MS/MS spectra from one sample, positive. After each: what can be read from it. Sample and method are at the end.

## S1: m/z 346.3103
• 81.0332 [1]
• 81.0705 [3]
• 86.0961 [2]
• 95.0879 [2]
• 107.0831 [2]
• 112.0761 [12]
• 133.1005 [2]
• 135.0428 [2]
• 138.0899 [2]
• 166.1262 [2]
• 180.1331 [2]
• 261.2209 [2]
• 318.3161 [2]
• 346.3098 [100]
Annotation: Tentatively the lipid FA 18:3 amide of piperidine (C23H39NO, [M+H]+). Estimated probability 0.52. RT 9.4 min.
Annotated peaks: 81.0332 C5H5O+ | 81.0705 C6H9+ | 86.0961 C5H12N+ | 112.0761 C6H10NO+ | 133.1005 C10H13+ | 261.2209 C18H29O+ | 318.3161 C22H40N+ | 346.3098 C23H40NO+ (precursor)

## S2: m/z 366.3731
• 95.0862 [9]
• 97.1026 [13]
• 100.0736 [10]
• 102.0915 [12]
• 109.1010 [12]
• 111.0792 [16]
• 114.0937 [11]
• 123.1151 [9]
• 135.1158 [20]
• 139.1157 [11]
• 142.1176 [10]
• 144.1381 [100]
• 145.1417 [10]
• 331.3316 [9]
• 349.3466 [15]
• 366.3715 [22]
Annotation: Likely formula C24H47NO ([M+H]+, ion C24H48NO+). A better scan would help confirm this. Estimated probability 0.76. RT 10.3 min.
Annotated peaks: 95.0862 C7H11+ | 102.0915 C5H12NO+ | 109.1010 C8H13+ | 111.0792 C7H11O+ | 135.1158 C10H15+ | 144.1381 C8H18NO+ | 349.3466 C24H45O+ | 366.3715 C24H48NO+ (precursor)

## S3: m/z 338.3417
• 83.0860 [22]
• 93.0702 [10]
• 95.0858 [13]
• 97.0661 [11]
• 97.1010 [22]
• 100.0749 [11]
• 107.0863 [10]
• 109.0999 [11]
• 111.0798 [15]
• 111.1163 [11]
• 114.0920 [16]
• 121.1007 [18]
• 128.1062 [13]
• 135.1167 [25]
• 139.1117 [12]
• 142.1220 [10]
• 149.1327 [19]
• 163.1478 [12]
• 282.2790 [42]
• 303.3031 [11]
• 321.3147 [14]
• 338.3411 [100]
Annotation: Likely formula C22H43NO ([M+H]+, ion C22H44NO+). Estimated probability 0.89. RT 9.7 min.
Candidates for C22H43NO [M+H]+, with the chance of each: N-tert-butyloctadec-9-enamide, CCCCCCCCC=CCCCCCCCC(=O)NC(C)(C)C, p=0.12 | something else, p=0.88
Annotated peaks: 83.0860 C6H11+ | 93.0702 C7H9+ | 95.0858 C7H11+ | 97.1010 C7H13+ | 100.0749 C5H10NO+ | 109.0999 C8H13+ | 111.0798 C7H11O+ | 111.1163 C8H15+ | 114.0920 C6H12NO+ | 121.1007 C9H13+ | 128.1062 C7H14NO+ | 135.1167 C10H15+ | 139.1117 C9H15O+ | 142.1220 C8H16NO+ | 149.1327 C11H17+ | 163.1478 C12H19+ | 282.2790 C18H36NO+ | 303.3031 C22H39+ | 321.3147 C22H41O+ | 338.3411 C22H44NO+ (precursor)

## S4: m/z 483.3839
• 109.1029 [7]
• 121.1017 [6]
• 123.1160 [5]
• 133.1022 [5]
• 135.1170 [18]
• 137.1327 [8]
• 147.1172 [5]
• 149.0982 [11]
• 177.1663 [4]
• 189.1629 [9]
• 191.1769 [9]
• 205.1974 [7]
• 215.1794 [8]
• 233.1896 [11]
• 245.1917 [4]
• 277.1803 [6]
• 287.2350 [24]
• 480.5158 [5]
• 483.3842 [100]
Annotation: Tentative composition C32H51O3+. Estimated probability 0.85. RT 10.2 min.
Candidates for C32H50O3 [M+H]+, with the chance of each: CC(=O)OC1CCC2(C)C(CCC3(C)C2CCC2C4=C(C(C)C)CCC4(C=O)CCC23C)C1(C)C, p=0.13 | CC(=O)OC1CCC2(C)C3=CCC4(C)C5CC(C)(C)CCC5(C)CCC4(C)C3C(=O)CC2C1(C)C, p=0.08 | CC(=CC=O)C1CCC2(C)CCC3(C)C(CCC4C5(C)CCC(OC=O)C(C)(C)C5CCC43C)C12, p=0.05 | something else, p=0.74
Annotated peaks: 121.1017 C9H13+ | 123.1160 C9H15+ | 135.1170 C10H15+ | 137.1327 C10H17+ | 147.1172 C11H15+ | 189.1629 C14H21+ | 215.1794 C16H23+ | 233.1896 C16H25O+ | 277.1803 C17H25O3+ | 287.2350 C20H31O+ | 483.3842 C32H51O3+ (precursor)

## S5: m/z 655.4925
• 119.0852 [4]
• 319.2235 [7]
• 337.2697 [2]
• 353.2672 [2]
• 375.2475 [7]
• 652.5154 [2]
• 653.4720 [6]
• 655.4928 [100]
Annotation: Likely formula C39H68O6 ([M+Na]+, ion C39H68NaO6+). Estimated probability 0.73. RT 10.4 min.
Annotated peaks: 119.0852 C9H11+ | 319.2235 C18H32NaO3+ | 337.2697 C19H38NaO3+ | 655.4928 C39H68NaO6+ (precursor)

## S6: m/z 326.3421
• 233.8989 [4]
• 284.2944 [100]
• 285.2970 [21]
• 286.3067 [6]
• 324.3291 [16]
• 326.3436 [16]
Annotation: The ion is C21H44NO+. A better scan would help confirm this. Estimated probability 0.96. RT 9.8 min.
Annotated peaks: 284.2944 C18H38NO+ | 326.3436 C21H44NO+ (precursor)

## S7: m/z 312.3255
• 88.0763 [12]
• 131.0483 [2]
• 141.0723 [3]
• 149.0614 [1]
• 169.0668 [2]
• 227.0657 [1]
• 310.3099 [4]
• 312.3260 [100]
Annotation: The ion is C20H42NO+. RT 9.4 min.

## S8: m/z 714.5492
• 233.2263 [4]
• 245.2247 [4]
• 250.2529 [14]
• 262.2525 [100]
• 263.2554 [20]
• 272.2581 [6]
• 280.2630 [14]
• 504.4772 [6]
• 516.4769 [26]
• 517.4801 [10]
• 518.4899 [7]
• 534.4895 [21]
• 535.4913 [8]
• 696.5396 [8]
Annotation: Tentatively the lipid HexCer 34:2;O3 (C40H75NO9, [M+H]+). Estimated probability 0.53. RT 9.9 min.
Annotated peaks: 233.2263 C17H29+ | 245.2247 C18H29+ | 250.2529 C17H32N+ | 262.2525 C18H32N+ | 272.2581 C16H34NO2+ | 280.2630 C18H34NO+ | 504.4772 C33H62NO2+ | 516.4769 C34H62NO2+ | 518.4899 C34H64NO2+ | 534.4895 C34H64NO3+ | 696.5396 C40H74NO8+

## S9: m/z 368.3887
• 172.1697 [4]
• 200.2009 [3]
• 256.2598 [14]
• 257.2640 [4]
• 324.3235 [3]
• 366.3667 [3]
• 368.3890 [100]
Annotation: The ion is C24H50NO+. A better scan would help confirm this. RT 10.3 min.

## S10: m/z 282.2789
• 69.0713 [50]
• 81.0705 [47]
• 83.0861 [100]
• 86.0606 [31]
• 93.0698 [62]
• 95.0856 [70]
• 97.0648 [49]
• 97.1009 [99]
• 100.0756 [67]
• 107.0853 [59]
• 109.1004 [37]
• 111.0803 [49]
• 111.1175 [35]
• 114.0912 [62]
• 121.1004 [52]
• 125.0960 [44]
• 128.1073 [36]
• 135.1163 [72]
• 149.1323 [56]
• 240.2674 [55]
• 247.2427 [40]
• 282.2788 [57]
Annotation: Tentatively the lipid FA 18:1 amide (C18H35NO, [M+H]+). Estimated probability 0.51. RT 8.5 min.
Annotated peaks: 81.0705 C6H9+ | 83.0861 C6H11+ | 86.0606 C4H8NO+ | 93.0698 C7H9+ | 95.0856 C7H11+ | 97.0648 C6H9O+ | 97.1009 C7H13+ | 100.0756 C5H10NO+ | 107.0853 C8H11+ | 109.1004 C8H13+ | 111.0803 C7H11O+ | 111.1175 C8H15+ | 114.0912 C6H12NO+ | 121.1004 C9H13+ | 125.0960 C8H13O+ | 128.1073 C7H14NO+ | 135.1163 C10H15+ | 149.1323 C11H17+ | 240.2674 C16H34N+ | 247.2427 C18H31+ | 282.2788 C18H36NO+ (precursor)

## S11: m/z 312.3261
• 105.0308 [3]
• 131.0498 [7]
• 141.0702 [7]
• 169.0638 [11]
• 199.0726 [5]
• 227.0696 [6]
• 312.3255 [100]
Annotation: Tentative composition C20H42NO+. RT 10.2 min.

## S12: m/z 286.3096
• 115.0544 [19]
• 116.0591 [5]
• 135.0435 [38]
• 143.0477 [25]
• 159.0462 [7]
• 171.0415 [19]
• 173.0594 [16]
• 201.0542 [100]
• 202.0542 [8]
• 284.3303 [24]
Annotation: Tentative composition C18H40NO+. A better scan would help confirm this. Some main peaks are unassigned, so the spectrum may be mixed. RT 8.3 min.

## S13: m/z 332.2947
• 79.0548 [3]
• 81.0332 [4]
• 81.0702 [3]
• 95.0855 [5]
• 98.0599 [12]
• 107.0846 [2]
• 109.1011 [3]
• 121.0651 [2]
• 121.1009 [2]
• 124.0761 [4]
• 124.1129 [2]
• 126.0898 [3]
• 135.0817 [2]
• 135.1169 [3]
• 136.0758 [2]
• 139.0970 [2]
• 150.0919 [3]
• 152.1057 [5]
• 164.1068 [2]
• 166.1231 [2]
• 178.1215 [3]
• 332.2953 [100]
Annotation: Likely the lipid FA 18:3 amide of pyrrolidine (C22H37NO, [M+H]+). Estimated probability 0.72. RT 9.1 min.
Annotated peaks: 79.0548 C6H7+ | 81.0332 C5H5O+ | 81.0702 C6H9+ | 95.0855 C7H11+ | 98.0599 C5H8NO+ | 107.0846 C8H11+ | 109.1011 C8H13+ | 121.0651 C8H9O+ | 121.1009 C9H13+ | 124.0761 C7H10NO+ | 135.1169 C10H15+ | 136.0758 C8H10NO+ | 150.0919 C9H12NO+ | 152.1057 C9H14NO+ | 164.1068 C10H14NO+ | 166.1231 C10H16NO+ | 178.1215 C11H16NO+ | 332.2953 C22H38NO+ (precursor)

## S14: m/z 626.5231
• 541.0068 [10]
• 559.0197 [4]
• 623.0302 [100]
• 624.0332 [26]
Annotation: Tentative composition C33H72NO9+. Some main peaks are unassigned, so the spectrum may be mixed. RT 9.3 min.

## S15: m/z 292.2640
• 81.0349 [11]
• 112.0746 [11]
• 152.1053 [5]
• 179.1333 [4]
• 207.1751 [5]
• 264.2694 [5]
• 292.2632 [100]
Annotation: The ion is C19H34NO+. A better scan would help confirm this. RT 8.7 min.

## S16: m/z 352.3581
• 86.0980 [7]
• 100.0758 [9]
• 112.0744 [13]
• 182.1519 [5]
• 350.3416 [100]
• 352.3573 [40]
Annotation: Tentative composition C23H46NO+. A better scan would help confirm this. RT 9.9 min.

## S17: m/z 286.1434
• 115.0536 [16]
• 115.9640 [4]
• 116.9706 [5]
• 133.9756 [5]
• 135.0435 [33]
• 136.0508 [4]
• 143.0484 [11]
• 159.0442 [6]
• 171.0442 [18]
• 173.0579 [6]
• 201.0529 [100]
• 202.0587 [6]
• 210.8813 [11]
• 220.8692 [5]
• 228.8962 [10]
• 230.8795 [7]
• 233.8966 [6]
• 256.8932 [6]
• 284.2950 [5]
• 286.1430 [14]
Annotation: The ion is C17H20NO3+. A better scan would help confirm this. RT 10.4 min.

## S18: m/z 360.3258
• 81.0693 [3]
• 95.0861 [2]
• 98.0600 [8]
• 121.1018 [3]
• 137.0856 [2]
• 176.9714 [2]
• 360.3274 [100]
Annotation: Tentatively the lipid FA 20:3 amide of pyrrolidine (C24H41NO, [M+H]+). Estimated probability 0.74. RT 9.7 min.
Annotated peaks: 81.0693 C6H9+ | 95.0861 C7H11+ | 98.0600 C5H8NO+ | 121.1018 C9H13+ | 360.3274 C24H42NO+ (precursor)

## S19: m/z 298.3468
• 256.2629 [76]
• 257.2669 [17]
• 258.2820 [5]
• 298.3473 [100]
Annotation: Tentative composition C20H44N+. A better scan would help confirm this. RT 8.3 min.

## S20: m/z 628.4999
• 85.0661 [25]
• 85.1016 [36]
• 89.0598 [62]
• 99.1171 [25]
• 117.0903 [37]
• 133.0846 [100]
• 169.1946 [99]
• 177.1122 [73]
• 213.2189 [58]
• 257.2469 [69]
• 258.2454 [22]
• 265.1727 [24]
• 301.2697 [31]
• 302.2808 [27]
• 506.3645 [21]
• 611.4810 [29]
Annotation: Likely formula C32H66O10 ([M+NH4]+, ion C32H70NO10+). Class: Organooxygen compounds. Estimated probability 0.94. RT 8.3 min.
Candidates for C32H66O10 [M+NH4]+, with the chance of each: CCCCCCCCCCCCCCOCCOCCOCCOCCOCCOCCOCCOCCOCCO, p=0.48 | CCCCCCCCCCCCOCC(CC)OCCOCCOCCOCCOCCOCCOCCOCCO, p=0.08 | CCCCCCCCOCCOCCOCCOCCOCCOCCOCCOCCOCCOCCCCCC, p=0.04 | CCCCCCCCCCCCOCCCCOCCOCCOCCOCCOCCOCCOCCOCCO, p=0.03 | something else, p=0.37
Annotated peaks: 85.1016 C6H13+ | 89.0598 C4H9O2+ | 99.1171 C7H15+ | 117.0903 C6H13O2+ | 169.1946 C12H25+ | 177.1122 C8H17O4+ | 257.2469 C16H33O2+

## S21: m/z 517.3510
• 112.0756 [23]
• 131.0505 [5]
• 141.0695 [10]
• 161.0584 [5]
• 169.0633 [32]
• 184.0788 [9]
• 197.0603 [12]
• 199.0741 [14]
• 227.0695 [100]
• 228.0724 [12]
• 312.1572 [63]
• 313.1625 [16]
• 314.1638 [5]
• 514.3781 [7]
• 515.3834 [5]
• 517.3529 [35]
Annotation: By mass alone: 141.0695 C11H9+, 112.0756 C6H10NO+. RT 9.4 min.

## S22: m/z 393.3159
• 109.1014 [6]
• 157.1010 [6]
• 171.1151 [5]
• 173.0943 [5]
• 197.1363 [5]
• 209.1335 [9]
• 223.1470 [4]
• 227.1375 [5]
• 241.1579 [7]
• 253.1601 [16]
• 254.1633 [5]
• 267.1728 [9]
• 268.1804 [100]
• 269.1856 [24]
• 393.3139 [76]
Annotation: Tentative formulas, best first: C28H41O+ (49% of fragment height). Assuming C28H41O+: fragments: 267.1728 C19H23O+, 241.1579 C17H21O+, 223.1470 C17H19+, 157.1010 C12H13+, 109.1014 C8H13+. RT 10.4 min.

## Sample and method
Source given for the study: food metagenome
Acquired on: maXis
Material: food
Method: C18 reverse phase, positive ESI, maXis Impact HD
Extract: ethanol-water
Study: GFOP - Food - Plate1-26;28
